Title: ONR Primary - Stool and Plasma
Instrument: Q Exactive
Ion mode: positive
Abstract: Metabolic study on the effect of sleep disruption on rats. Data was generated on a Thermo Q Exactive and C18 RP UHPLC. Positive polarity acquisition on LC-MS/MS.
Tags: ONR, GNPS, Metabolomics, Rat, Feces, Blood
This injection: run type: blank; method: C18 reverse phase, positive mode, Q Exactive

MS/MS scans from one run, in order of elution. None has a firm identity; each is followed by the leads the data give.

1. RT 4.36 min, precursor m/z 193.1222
67.0549: 5% C5H7+
79.0548: 7% C6H7+
91.0547: 18% C7H7+
93.0704: 7% C7H9+
105.0702: 23% C8H9+ (C4H8O2 lost)
119.0858: 12% C9H11+ (C3H6O2 lost)
129.0702: 6% C10H9+ (C2H8O2 lost)
131.0856: 19% C10H11+ (C2H6O2 lost)
133.0649: 18% C9H9O+ (C3H8O lost)
133.1012: 100% C10H13+ (C2H4O2 lost)
135.0441: 7% C8H7O2+ (C4H10 lost)
147.0804: 6% C10H11O+ (C2H6O lost)
147.1167: 38% C11H15+ (CH2O2 lost)
149.0960: 23% C10H13O+ (C2H4O lost)
157.1011: 20% C12H13+ (2 H2O lost)
161.0596: 20%
175.1116: 42% C12H15O+ (H2O lost)
193.1222: 72% precursor
ID: [M+H-H2O]+ of C12H18O3; probably Jasmonic acid, CCC=CCC1C(=O)CCC1CC(=O)O or a near isomer.
Candidates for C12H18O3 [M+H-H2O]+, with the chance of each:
- 22% Jasmonic acid, CCC=CCC1C(=O)CCC1CC(=O)O
- 78% something else

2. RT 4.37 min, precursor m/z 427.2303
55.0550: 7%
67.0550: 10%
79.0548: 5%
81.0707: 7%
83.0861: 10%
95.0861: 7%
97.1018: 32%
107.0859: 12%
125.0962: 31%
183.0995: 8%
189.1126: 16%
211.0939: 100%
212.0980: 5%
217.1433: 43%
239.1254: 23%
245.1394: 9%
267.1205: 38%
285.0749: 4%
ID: By mass alone: 125.0962 C8H13O+, 107.0859 C8H11+, 97.1018 C7H13+, 95.0861 C7H11+, 83.0861 C6H11+. Ranked ion formulas (unconfirmed): C20H36NaO8+ (78% of fragment height).

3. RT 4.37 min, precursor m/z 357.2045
55.0550: 4% C4H7+
81.0704: 3% C6H9+
83.0861: 4% C6H11+
95.0860: 12% C7H11+
97.1016: 5% C7H13+
109.1016: 3% C8H13+
137.0598: 9% C8H9O2+
149.0600: 4% C9H9O2+
161.0595: 3% C10H9O2+
167.0694: 3%
219.0803: 3%
277.0868: 3%
307.0959: 6%
325.1069: 5%
327.1220: 4%
339.1564: 3%
339.1907: 10%
357.2036: 100% precursor
ID: Best ion formula, uncertain: C20H30NaO4+. A better scan would help confirm this.

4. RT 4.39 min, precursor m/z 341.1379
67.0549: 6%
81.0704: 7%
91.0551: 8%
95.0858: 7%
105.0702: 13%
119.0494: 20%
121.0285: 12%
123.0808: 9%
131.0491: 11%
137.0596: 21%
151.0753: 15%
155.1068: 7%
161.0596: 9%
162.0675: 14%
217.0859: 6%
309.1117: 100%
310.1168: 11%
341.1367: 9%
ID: Composition C20H21O5+; not identified further.

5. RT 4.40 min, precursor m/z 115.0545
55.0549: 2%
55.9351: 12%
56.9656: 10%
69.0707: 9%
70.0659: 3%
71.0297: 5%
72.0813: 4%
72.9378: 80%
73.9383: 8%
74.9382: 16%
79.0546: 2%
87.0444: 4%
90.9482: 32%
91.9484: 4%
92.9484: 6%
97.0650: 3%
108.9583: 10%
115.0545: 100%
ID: No confident match or formula.

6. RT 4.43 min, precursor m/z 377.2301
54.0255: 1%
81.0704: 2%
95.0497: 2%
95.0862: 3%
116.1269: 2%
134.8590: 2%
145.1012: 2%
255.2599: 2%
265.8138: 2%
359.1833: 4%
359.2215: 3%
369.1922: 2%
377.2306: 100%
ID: Ion C20H34NaO5+, likely [M+Na]+ of C20H34O5; structure open.

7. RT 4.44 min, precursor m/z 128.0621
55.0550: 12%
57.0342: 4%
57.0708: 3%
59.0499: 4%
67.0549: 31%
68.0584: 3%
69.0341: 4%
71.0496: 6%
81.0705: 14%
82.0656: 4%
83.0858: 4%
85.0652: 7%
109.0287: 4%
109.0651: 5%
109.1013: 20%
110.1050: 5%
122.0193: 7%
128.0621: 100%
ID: By mass alone: 67.0549 C5H7+.

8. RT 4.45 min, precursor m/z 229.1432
57.0342: 14% C3H5O+
67.0550: 61% C5H7+
81.0705: 12% C6H9+
83.0861: 10% C6H11+
91.0546: 11% C7H7+
95.0861: 14% C7H11+
105.0339: 13% C7H5O+
109.1015: 100% C8H13+
119.0858: 10% C9H11+
145.1009: 13% C11H13+ (CH8O4 lost)
155.1066: 10% C9H15O2+ (C3H6O2 lost)
159.1173: 12%
171.1168: 14%
173.0966: 10%
173.1174: 35% C9H17O3+ (C3H4O lost)
173.1322: 10%
183.1171: 12%
229.1425: 32% precursor
ID: Ion C12H21O4+, likely [M+H]+ of C12H20O4; structure open.

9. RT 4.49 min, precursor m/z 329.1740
81.0706: 13% C6H9+
95.0860: 16% C7H11+
105.0702: 12% C8H9+
107.0858: 14% C8H11+
121.1014: 14% C9H13+
145.1010: 12% C11H13+
147.0802: 21% C10H11O+
163.0755: 16% C10H11O2+
183.1167: 15% C14H15+
203.1063: 18% C13H15O2+
211.0751: 15% C14H11O2+
215.1429: 12% C15H19O+
225.1275: 14% C16H17O+
239.1785: 15%
267.1745: 49% C19H23O+ (CH2O3 lost)
285.1842: 100%
303.1940: 14%
313.1795: 35%
ID: Best ion formula, uncertain: C20H25O4+. A better scan would help confirm this.

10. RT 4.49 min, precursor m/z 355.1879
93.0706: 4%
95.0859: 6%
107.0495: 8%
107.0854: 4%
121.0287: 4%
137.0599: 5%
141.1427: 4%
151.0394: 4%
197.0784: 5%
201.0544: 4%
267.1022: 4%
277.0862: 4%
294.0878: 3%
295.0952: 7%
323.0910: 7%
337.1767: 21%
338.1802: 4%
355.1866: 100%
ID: By mass alone: 107.0854 C8H11+, 107.0495 C7H7O+, 95.0859 C7H11+, 93.0706 C7H9+.

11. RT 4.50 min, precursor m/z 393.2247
79.9565: 2%
107.0862: 3% C8H11+
179.0345: 3% C9H7O4+
197.0458: 4% C9H9O5+
372.2424: 2%
375.2165: 5%
393.2271: 100% precursor
ID: Ion C20H34NaO6+, likely [M+Na]+ of C20H34O6; structure open.
Candidates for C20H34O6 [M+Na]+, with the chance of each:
- 32% 6-keto-PGF1a, CCCCCC(O)C=CC1C(O)CC(O)C1CC(=O)CCCCC(=O)O
- 7% grayanotoxin III, CC1(O)CC23CC(O)C4(O)C(CC(O)C4(C)C)C(C)(O)C2CCC1C3O
- 3% 19R-Hydroxy-PGE1, CC(O)CCCC(O)C=CC1C(O)CC(=O)C1CCCCCCC(=O)O
- 58% something else

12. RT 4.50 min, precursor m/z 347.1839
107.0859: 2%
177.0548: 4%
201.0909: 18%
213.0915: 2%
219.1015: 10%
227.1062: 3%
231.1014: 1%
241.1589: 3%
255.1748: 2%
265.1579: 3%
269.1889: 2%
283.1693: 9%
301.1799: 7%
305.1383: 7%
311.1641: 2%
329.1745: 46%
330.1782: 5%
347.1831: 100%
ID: Losses from the precursor: H2O to 329.1745, C3H6 to 305.1383, CH2O2 to 301.1799, CH2O2 + H2O to 283.1693.

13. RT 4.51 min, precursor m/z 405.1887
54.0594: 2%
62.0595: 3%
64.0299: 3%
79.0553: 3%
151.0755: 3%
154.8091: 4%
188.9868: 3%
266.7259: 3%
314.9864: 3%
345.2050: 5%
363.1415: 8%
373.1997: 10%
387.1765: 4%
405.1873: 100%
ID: Best ion formula, uncertain: C20H30NaO7+.

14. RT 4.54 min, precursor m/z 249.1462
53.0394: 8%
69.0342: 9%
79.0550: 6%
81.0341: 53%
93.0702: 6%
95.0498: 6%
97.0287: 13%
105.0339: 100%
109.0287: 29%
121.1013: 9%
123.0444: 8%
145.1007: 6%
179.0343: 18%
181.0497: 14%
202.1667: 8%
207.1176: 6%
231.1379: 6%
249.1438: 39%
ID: Likely inorganic or metal-containing ion. A better scan would help confirm this.

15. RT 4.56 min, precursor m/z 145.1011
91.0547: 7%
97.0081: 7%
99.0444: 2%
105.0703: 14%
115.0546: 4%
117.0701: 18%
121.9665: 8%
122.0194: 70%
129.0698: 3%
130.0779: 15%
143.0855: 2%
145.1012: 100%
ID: Composition C11H13+; not identified further.

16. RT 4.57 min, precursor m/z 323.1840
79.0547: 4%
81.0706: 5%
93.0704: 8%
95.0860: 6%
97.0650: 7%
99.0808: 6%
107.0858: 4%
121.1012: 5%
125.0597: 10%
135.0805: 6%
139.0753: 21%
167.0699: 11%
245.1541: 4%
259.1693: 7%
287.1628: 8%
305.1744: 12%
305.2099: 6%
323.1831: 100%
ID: Losses from the precursor: H2O to 305.1744, 2 H2O to 287.1628, CH2O2 + H2O to 259.1693. By mass alone: 135.0805 C9H11O+, 125.0597 C7H9O2+, 121.1012 C9H13+, 107.0858 C8H11+, 99.0808 C6H11O+, 97.0650 C6H9O+, 95.0860 C7H11+, 93.0704 C7H9+, 81.0706 C6H9+, 79.0547 C6H7+.

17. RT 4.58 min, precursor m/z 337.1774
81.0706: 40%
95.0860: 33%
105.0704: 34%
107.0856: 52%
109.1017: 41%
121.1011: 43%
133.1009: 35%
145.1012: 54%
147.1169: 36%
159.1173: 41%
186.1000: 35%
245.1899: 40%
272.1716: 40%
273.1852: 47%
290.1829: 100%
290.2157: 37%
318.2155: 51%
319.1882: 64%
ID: By mass alone: 159.1173 C12H15+, 147.1169 C11H15+, 145.1012 C11H13+, 121.1011 C9H13+, 109.1017 C8H13+, 107.0856 C8H11+, 105.0704 C8H9+, 95.0860 C7H11+, 81.0706 C6H9+.

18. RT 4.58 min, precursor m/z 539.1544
69.0342: 5% C4H5O+
81.0342: 11% C5H5O+
85.0290: 6% C4H5O2+
97.0289: 12% C5H5O2+
105.0338: 100% C7H5O+
109.0286: 14% C6H5O2+
123.0445: 8% C7H7O2+
127.0392: 14% C6H7O3+
147.0439: 7% C9H7O2+
153.0180: 13% C7H5O4+
171.0289: 10% C7H7O5+
195.0288: 27% C9H7O5+
219.0287: 6% C11H7O5+
249.0757: 30% C13H13O5+
261.0388: 9%
273.0755: 55% C15H13O5+
297.0751: 6%
381.0968: 5% C21H17O7+
ID: [M+H]+ of C28H26O11; probably O=C(OCC1OC(Oc2cc(O)c3c(c2)OC(c2ccc(O)cc2)CC3=O)C(O)C(O)C1O)c1ccccc1 or a near isomer.
Candidates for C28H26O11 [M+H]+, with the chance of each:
- 72% O=C(OCC1OC(Oc2cc(O)c3c(c2)OC(c2ccc(O)cc2)CC3=O)C(O)C(O)C1O)c1ccccc1
- 28% something else

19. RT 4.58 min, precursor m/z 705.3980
282.8802: 3%
337.1763: 30%
348.2606: 3%
353.1711: 8%
354.1775: 3%
355.1878: 54% C20H28NaO4+
356.1910: 8%
371.1829: 4% C20H28NaO5+
373.1982: 100% C20H30NaO5+
374.2017: 11%
375.1550: 6%
375.2138: 9% C20H32NaO5+
ID: Best ion formula, uncertain: C40H58NaO9+. This ion alone may not settle the call.

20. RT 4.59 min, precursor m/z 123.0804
55.0551: 4% C4H7+ (C4H4O lost)
56.9655: 12%
67.0549: 31% C5H7+ (C3H4O lost)
70.0133: 3%
72.9377: 17%
79.0185: 26% C5H3O+ (C3H8 lost)
79.0548: 16% C6H7+ (C2H4O lost)
81.0341: 4% C5H5O+ (C3H6 lost)
81.0704: 50% C6H9+ (C2H2O lost)
88.0237: 24%
90.9481: 7%
93.0704: 6% C7H9+ (CH2O lost)
95.0496: 15% C6H7O+ (C2H4 lost)
95.0860: 30% C7H11+ (CO lost)
100.0248: 12%
105.0703: 7% C8H9+ (H2O lost)
118.0351: 4%
123.0806: 100% precursor
ID: Ion C8H11O+, likely [M+H]+ of C8H10O; structure open.

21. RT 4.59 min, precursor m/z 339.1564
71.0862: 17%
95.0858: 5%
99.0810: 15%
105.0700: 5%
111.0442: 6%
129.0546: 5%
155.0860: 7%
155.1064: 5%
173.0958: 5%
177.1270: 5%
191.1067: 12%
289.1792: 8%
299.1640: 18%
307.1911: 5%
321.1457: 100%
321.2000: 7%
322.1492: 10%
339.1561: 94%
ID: Losses from the precursor: H2O to 321.1457. By mass alone: 155.0860 C12H11+, 111.0442 C6H7O2+, 99.0810 C6H11O+, 71.0862 C5H11+.

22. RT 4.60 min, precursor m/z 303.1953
95.0859: 11% C7H11+
107.0859: 6% C8H11+
109.1015: 6% C8H13+
121.1013: 11% C9H13+
123.0806: 15% C8H11O+
131.0856: 7% C10H11+
137.0962: 10% C9H13O+
145.1010: 5% C11H13+
149.0960: 7% C10H13O+
175.0753: 24% C11H11O2+
183.1170: 7% C14H15+
197.1325: 6% C15H17+
239.1794: 13% C18H23+ (CH2O2 + H2O lost)
243.1742: 6% C17H23O+ (C2H4O2 lost)
257.1898: 33% C18H25O+ (CH2O2 lost)
267.1742: 18% C19H23O+ (2 H2O lost)
285.1845: 53%
303.1948: 100% precursor
ID: Ion C19H27O3+, likely [M+H]+ of C19H26O3; structure open.

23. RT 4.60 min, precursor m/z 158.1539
57.0707: 11% C4H9+
74.0607: 2% C3H8NO+ (C6H12 lost)
88.0762: 4% C4H10NO+ (C5H10 lost)
91.0547: 4%
102.0917: 39% C5H12NO+ (C4H8 lost)
103.0951: 1%
116.0625: 2%
116.1070: 1%
117.0704: 2%
129.0703: 2%
131.0855: 9%
142.0780: 1%
149.0962: 3%
158.1539: 100% precursor
ID: Ion C9H20NO+, likely [M+H]+ of C9H19NO; structure open. A better scan would help confirm this.

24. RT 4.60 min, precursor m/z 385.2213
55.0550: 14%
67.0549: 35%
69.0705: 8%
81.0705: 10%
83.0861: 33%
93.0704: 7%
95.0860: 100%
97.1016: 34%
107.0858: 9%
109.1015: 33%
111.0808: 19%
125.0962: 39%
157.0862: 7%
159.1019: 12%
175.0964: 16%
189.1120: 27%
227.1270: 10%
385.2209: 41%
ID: Ranked ion formulas (unconfirmed): C20H33O7+ (92% of fragment height). Assuming C20H33O7+: assigned ions: 189.1120 C9H17O4+, 175.0964 C8H15O4+, 159.1019 C8H15O3+, 157.0862 C8H13O3+, 125.0962 C8H13O+, 111.0808 C7H11O+, 109.1015 C8H13+, 107.0858 C8H11+, 97.1016 C7H13+, 95.0860 C7H11+, 93.0704 C7H9+, 83.0861 C6H11+, 81.0705 C6H9+, 69.0705 C5H9+, 67.0549 C5H7+, 55.0550 C4H7+.

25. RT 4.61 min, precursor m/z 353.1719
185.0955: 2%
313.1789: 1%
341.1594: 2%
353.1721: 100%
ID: Best ion formula, uncertain: C20H26NaO4+. A better scan would help confirm this.
